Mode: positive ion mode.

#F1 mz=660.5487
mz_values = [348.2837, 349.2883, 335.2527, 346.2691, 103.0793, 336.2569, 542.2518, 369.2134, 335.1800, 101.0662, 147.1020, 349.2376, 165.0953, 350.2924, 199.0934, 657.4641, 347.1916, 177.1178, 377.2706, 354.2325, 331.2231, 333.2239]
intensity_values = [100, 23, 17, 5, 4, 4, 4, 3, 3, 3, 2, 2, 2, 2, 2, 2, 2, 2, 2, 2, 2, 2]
assignment = ["C26H36+•", "", "", "", "", "", "", "", "", "", "", "", "", "", "", "", "", "", "", "", "", ""]
Annotation: Best ion formula, uncertain: C41H74NO5+. RT 7.9 min.

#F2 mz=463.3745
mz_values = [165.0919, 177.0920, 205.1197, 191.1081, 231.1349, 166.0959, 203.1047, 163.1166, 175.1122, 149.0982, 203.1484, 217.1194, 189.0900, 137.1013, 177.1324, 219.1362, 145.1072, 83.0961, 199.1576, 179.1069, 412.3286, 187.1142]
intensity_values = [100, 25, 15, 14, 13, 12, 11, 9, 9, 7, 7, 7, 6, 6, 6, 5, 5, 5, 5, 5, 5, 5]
assignment = ["C10H13O2+", "C11H13O2+", "", "C12H15O2+", "", "", "", "", "C12H15O+", "", "", "", "C12H13O2+", "", "", "", "", "", "", "C11H15O2+", "", ""]
Annotation: Likely formula C29H50O4 ([M+H]+, ion C29H51O4+). This scan alone may not settle the call. Estimated probability 0.73. RT 8.6 min.

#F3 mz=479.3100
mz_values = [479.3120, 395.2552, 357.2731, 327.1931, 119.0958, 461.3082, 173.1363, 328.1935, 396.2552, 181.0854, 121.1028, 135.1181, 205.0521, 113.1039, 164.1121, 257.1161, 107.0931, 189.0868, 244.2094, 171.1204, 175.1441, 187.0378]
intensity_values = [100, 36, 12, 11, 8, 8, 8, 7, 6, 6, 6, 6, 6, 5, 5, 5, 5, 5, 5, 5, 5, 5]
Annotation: By mass alone: 135.1181 C10H15+. RT 7.8 min.

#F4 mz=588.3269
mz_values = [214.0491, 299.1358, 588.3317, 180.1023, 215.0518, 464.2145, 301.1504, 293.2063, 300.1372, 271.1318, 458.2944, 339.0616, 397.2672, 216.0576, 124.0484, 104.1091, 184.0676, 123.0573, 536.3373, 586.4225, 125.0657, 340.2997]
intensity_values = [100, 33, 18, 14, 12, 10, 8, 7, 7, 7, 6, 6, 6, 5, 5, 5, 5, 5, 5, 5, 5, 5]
assignment = ["", "", "C34H47NNaO6+ (precursor)", "C10H14NO2+", "", "C26H33NaO6+•", "", "", "", "", "", "", "", "", "", "", "", "", "", "", "", ""]
Annotation: Likely formula C34H47NO6 ([M+Na]+, ion C34H47NNaO6+). Another ion of the same compound would help confirm this. Estimated probability 0.84. RT 7.1 min.

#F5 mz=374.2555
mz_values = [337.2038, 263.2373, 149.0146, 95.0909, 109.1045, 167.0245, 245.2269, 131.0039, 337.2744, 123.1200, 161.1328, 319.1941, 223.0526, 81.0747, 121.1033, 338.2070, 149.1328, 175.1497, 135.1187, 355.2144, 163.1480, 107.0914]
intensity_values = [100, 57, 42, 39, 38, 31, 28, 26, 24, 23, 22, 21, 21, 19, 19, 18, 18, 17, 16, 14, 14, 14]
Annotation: By mass alone: 163.1480 C12H19+, 161.1328 C12H17+, 149.1328 C11H17+. RT 7.8 min.

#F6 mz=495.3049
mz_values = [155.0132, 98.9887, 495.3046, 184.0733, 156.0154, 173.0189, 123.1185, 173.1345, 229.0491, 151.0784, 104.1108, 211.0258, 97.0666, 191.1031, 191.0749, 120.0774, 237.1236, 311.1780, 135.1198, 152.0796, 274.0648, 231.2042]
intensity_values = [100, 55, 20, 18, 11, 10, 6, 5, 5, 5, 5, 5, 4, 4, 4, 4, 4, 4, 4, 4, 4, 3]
assignment = ["", "", "C24H48O8P+ (precursor)", "C9H12O4+•", "", "", "", "", "", "", "", "", "", "", "", "", "C10H22O4P+", "", "", "", "", ""]
Annotation: Tentatively the lipid LPG O-18:2 (C24H47O8P, [M+H]+). This scan alone may not settle the call. Estimated probability 0.54. RT 7.3 min.

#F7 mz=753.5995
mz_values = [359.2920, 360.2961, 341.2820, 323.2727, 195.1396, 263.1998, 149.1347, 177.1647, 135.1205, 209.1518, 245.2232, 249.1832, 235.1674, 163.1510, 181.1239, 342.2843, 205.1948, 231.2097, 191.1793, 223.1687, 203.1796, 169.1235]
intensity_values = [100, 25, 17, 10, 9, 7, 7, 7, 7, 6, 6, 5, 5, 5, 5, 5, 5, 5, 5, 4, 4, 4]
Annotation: Composition C48H81O6+; not identified further. This scan alone may not settle the call. RT 7.2 min.

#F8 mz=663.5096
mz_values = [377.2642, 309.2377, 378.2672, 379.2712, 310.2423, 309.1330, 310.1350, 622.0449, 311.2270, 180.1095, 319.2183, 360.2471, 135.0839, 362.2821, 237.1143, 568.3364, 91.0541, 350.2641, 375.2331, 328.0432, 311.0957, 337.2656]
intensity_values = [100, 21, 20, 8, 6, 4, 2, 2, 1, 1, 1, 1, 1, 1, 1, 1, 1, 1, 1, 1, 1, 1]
assignment = ["C21H38NaO4+", "", "", "", "", "", "", "", "", "", "", "", "", "", "", "", "", "", "", "", "", ""]
Annotation: Best ion formula, uncertain: C38H72NaO7+. Estimated probability 0.51. RT 7.8 min.

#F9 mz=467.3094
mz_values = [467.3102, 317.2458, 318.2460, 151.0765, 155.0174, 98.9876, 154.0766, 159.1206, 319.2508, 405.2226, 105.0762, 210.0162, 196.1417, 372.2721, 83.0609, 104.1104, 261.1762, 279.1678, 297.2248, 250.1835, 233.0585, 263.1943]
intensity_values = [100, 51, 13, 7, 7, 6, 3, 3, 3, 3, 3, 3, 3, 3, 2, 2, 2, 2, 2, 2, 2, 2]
assignment = ["C23H48O7P+ (precursor)", "C21H33O2+", "", "C9H11O2+", "", "", "", "", "", "", "", "", "", "", "", "", "", "", "", "", "", ""]
Annotation: Best ion formula, uncertain: C23H48O7P+. This scan alone may not settle the call. Estimated probability 0.72. RT 7.3 min.

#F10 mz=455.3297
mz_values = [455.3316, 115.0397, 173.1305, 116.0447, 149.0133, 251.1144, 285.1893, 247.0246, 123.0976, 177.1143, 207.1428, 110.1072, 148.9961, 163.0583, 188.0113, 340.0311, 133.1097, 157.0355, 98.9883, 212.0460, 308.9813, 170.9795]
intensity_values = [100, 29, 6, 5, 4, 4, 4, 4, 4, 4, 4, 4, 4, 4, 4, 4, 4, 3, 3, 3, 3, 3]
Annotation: Composition C24H48NaO6+; not identified further. This scan alone may not settle the call. RT 7.3 min.

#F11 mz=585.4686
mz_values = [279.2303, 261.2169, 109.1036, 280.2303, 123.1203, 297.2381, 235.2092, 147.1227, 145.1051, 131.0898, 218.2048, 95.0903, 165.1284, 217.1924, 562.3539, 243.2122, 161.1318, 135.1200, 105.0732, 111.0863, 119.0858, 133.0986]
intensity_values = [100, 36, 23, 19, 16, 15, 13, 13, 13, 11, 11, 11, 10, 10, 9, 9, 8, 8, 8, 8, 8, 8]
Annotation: Best ion formula, uncertain: C34H65O7+. This scan alone may not settle the call. Some main peaks are unassigned, so the spectrum may be mixed. RT 7.6 min.

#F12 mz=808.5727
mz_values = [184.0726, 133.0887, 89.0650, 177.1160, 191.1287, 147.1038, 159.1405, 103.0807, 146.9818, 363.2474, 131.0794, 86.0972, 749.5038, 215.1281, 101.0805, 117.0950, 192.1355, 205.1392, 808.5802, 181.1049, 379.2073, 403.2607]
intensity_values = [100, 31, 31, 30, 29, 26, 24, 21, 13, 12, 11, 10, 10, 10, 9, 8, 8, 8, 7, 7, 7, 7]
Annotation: By mass alone: 86.0972 C5H12N+. RT 8.6 min.

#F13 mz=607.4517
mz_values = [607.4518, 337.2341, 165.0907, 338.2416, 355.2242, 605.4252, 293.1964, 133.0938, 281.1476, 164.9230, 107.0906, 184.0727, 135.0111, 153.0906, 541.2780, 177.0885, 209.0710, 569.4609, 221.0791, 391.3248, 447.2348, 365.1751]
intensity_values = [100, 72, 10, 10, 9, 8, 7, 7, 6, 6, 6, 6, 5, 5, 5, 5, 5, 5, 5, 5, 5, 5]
assignment = ["C34H64NaO7+ (precursor)", "C18H34NaO4+", "C10H13O2+", "", "", "", "C14H29O6+", "", "", "", "", "", "", "C9H13O2+", "", "C9H14NaO2+", "", "", "C10H14NaO4+", "", "", ""]
Annotation: Best ion formula, uncertain: C34H64NaO7+. Estimated probability 0.57. RT 7.6 min.

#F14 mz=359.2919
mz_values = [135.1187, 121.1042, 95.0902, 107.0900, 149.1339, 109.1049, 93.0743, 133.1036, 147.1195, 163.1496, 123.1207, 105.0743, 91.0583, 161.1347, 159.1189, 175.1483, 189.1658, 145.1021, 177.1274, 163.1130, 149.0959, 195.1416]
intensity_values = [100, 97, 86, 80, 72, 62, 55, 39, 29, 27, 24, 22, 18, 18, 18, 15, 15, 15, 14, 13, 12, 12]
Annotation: Composition C24H39O2+; not identified further. This scan alone may not settle the call. Some main peaks are unassigned, so the spectrum may be mixed. RT 7.2 min.

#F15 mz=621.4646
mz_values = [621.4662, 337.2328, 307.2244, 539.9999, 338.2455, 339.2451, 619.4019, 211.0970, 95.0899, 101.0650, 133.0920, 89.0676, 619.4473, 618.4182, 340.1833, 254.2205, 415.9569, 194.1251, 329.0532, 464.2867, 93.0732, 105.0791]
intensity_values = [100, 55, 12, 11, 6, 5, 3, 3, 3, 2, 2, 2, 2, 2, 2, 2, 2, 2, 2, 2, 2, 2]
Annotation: Best ion formula, uncertain: C35H66NaO7+. RT 8.4 min.

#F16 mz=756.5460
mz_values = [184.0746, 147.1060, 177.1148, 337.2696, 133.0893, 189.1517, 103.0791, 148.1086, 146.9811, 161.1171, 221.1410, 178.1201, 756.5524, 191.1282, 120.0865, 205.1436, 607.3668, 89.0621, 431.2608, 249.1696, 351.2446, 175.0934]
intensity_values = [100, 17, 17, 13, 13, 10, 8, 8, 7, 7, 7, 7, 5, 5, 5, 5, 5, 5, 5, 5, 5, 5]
assignment = ["", "", "", "", "C9H11N+•", "", "", "", "", "C8H17O3+", "", "", "C42H79NO8P+ (precursor)", "C9H19O4+", "", "C10H21O4+", "", "", "", "C12H25O5+", "", ""]
Annotation: Likely formula C42H78NO8P ([M+H]+, ion C42H79NO8P+). Class: Glycerophospholipids. Estimated probability 0.74. RT 8.5 min.

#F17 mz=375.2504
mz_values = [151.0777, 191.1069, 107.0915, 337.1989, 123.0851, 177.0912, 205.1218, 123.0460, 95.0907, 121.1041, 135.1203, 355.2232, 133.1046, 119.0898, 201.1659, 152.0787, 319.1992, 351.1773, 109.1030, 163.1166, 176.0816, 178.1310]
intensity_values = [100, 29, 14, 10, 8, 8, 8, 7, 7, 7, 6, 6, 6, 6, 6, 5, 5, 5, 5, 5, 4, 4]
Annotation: Best ion formula, uncertain: C23H35O4+. This scan alone may not settle the call. Some main peaks are unassigned, so the spectrum may be mixed. RT 7.0 min.

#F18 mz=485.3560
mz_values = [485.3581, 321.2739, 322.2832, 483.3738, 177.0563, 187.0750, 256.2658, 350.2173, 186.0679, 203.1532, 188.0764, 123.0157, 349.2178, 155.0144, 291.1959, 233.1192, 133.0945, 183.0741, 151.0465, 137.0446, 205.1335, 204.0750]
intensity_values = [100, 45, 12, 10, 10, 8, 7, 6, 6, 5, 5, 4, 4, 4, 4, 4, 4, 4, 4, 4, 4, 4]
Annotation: Best ion formula, uncertain: C29H50NaO4+. Another ion of the same compound would help confirm this. RT 8.3 min.

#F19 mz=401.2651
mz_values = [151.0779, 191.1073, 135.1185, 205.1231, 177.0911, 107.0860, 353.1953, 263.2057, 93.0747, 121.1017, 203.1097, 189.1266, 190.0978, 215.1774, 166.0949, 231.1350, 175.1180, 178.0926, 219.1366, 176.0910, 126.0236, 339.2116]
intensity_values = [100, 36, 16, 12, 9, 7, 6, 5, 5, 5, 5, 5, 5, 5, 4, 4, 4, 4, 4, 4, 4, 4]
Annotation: Composition C25H37O4+; not identified further. This scan alone may not settle the call. Some main peaks are unassigned, so the spectrum may be mixed. RT 7.3 min.

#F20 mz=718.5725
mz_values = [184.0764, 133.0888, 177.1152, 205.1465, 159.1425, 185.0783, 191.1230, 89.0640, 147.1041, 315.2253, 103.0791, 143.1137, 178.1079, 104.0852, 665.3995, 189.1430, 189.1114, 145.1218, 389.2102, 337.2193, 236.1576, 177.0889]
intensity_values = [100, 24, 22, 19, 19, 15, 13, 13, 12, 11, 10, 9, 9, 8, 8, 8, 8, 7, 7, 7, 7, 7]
assignment = ["C12H10NO+", "", "C11H15NO+•", "C13H19NO+•", "", "", "", "", "C10H13N+•", "", "", "", "C7H16NO4+", "", "", "", "C9H17O4+", "C8H17O2+", "", "C23H29O2+", "", ""]
Annotation: Likely the lipid PC O-32:1 (C40H80NO7P, [M+H]+). Estimated probability 0.74. RT 8.6 min.

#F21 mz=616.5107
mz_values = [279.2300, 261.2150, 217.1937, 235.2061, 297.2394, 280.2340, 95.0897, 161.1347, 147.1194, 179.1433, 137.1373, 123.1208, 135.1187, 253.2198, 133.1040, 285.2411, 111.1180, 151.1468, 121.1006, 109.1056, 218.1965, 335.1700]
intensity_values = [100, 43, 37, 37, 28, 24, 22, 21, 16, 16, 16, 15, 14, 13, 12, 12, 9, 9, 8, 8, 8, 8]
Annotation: Best ion formula, uncertain: C35H70NO7+. This scan alone may not settle the call. Some main peaks are unassigned, so the spectrum may be mixed. RT 8.5 min.

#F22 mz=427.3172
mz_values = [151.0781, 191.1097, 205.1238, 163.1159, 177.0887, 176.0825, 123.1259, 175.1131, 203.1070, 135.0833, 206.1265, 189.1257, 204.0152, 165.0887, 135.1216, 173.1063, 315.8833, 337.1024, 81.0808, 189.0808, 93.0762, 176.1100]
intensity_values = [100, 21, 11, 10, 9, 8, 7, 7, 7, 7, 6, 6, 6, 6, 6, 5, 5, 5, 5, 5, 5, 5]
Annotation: Best ion formula, uncertain: C28H43O3+. This scan alone may not settle the call. Some main peaks are unassigned, so the spectrum may be mixed. RT 7.4 min.

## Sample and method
Species: Mus musculus
Acquired on: maXis 4G
Study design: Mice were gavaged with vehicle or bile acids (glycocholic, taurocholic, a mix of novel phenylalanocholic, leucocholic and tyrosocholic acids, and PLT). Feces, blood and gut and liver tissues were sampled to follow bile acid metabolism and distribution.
Material: feces
Time: time point 1
Treatment: vehicle
Extract: methanol-water (7:3)
Study: Bile acids gavage experiment
